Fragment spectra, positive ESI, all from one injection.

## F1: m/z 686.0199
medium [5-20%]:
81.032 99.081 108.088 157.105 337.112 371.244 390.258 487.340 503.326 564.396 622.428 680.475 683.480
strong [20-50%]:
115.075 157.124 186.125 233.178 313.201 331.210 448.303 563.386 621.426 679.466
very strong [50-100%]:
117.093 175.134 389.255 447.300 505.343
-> Fragments with one fitting formula: 99.081 C6H11O+. tR 544 s.

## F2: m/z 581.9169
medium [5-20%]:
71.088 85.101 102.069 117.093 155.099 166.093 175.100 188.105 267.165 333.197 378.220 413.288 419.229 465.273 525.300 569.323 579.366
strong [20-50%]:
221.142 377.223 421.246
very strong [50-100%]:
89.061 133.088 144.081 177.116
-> Fragments with one fitting formula: 144.081 C10H10N+, 85.101 C6H13+. tR 508 s.

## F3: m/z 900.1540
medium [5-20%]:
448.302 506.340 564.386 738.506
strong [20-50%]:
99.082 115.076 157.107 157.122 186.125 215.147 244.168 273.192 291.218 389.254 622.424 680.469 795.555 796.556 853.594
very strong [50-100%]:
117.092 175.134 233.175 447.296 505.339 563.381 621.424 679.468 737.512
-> Fragments with one fitting formula: 115.076 C6H11O2+. tR 631 s.

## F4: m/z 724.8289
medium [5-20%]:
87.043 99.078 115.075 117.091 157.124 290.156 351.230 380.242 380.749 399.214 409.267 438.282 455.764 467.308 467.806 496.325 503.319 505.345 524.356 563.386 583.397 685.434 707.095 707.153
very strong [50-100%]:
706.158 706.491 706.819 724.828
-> Mass differences fit H2O to 706.819. Fragments with one fitting formula: 117.091 C6H13O2+, 87.043 C4H7O2+. tR 721 s.

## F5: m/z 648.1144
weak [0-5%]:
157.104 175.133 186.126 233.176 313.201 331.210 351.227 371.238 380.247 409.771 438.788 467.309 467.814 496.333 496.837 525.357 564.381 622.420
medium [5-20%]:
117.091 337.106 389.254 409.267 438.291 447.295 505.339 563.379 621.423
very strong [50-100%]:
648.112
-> Fragments with one fitting formula: 117.091 C6H13O2+. tR 666 s.

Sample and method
Organism or sample type: Homo sapiens
MS platform: maXis
Study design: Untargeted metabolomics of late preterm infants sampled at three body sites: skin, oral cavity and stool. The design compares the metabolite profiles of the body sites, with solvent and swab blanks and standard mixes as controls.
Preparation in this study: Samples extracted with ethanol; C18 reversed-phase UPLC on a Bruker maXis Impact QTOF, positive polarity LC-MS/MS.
Method: C18 RP-UPLC maXis Impact positive mode
Clinical group: healthy late preterm infant
Material: oral cavity swab
